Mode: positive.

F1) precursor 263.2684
strong (>30%): 132.1380 [C7H18NO+]
weak (<5%): 104.9920 146.1536 245.2258
Interpretation: Ion formula probably C14H35N2O2+. (p = 0.74). Observed at 25.7 min.

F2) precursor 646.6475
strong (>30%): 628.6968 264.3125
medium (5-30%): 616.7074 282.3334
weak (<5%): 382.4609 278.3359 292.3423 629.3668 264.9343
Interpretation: Ion formula probably C43H84NO2+. This scan alone may not settle the call. Some main peaks are unassigned, so the spectrum may be mixed. Observed at 25.7 min.

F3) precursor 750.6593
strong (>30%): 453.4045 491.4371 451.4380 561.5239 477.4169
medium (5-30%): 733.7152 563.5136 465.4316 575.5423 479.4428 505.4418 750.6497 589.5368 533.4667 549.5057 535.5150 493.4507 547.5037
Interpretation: Ion formula probably C46H88NO6+. This scan alone may not settle the call. Observed at 25.8 min.

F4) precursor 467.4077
strong (>30%): 467.4085 [C29H55O4+ (precursor)] 95.0852 [C7H11+]
medium (5-30%): 109.1009 [C8H13+] 155.1428 [C10H19O+] 123.1166 [C9H15+] 137.1324 [C10H17+] 183.1742 [C12H23O+] 211.2054 [C14H27O+] 97.1008 [C7H13+] 239.2368 [C16H31O+]
weak (<5%): 111.1165 [C8H15+] 165.1636 [C12H21+] 221.2266 151.1479 193.1948 125.1323
Interpretation: Ion formula probably C29H55O4+. (p = 0.66). Observed at 26.0 min.

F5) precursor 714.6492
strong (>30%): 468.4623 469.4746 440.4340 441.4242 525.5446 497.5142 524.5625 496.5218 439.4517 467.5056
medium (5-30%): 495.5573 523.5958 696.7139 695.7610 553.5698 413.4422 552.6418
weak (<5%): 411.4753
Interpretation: Ion formula probably C43H86NO6+. What was isolated is the M+2 isotope of that ion. Observed at 26.0 min.

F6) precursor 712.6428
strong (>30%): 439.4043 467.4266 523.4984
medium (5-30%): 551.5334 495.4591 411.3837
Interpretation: Ion formula probably C43H86NO6+. Observed at 26.1 min.

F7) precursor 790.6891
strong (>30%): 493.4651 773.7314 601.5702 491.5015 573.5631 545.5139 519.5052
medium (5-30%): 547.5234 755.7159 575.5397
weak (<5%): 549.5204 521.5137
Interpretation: Composition C49H92NO6+; not identified further. This scan alone may not settle the call. Observed at 26.1 min.

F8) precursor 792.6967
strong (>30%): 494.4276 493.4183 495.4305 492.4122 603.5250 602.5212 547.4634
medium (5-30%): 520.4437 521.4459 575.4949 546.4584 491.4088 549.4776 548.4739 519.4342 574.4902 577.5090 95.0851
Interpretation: By mass alone: 95.0851 C7H11+. No confident formula. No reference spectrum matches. Observed at 26.2 min.

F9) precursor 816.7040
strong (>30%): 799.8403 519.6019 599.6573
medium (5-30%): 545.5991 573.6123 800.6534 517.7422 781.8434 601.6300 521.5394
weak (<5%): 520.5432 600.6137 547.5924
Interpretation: Ion formula probably C51H94NO6+. Some main peaks are unassigned, so the spectrum may be mixed. Observed at 26.2 min.

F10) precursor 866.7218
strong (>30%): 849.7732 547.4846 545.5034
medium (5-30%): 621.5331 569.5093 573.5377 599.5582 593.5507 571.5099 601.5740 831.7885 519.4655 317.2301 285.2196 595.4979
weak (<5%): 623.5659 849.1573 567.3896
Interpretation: Composition C55H96NO6+; not identified further. This scan alone may not settle the call. Observed at 26.2 min.

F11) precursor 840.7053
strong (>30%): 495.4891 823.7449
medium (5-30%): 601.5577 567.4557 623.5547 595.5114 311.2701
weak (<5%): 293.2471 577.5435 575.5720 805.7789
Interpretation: Composition C53H94NO6+; not identified further. This scan alone may not settle the call. Observed at 26.3 min.

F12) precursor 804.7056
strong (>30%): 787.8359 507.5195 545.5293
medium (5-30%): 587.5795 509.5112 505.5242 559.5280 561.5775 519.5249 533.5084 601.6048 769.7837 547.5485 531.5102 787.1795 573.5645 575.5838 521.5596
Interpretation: Ion formula probably C50H94NO6+. Observed at 26.5 min.

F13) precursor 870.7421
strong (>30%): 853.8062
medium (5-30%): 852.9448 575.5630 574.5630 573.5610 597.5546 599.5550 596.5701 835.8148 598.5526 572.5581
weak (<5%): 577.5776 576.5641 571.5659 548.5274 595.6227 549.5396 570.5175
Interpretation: Composition C55H98NO6+; not identified further. What was isolated is the M+2 isotope of that ion. Observed at 26.5 min.

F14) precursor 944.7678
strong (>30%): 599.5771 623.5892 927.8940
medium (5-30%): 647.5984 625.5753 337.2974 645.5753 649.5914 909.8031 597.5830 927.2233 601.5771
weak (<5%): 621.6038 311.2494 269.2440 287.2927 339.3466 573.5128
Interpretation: Ion formula probably C61H102NO6+. Observed at 26.6 min.

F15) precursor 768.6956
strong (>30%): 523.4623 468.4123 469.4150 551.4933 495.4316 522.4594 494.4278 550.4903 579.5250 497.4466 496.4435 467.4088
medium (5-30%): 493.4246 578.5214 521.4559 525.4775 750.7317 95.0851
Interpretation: Ion formula probably C47H92NO6+. What was isolated is the M+2 isotope of that ion. Observed at 26.6 min.

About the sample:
Species: Homo sapiens
Acquired on: LTQ Velos ETD
Study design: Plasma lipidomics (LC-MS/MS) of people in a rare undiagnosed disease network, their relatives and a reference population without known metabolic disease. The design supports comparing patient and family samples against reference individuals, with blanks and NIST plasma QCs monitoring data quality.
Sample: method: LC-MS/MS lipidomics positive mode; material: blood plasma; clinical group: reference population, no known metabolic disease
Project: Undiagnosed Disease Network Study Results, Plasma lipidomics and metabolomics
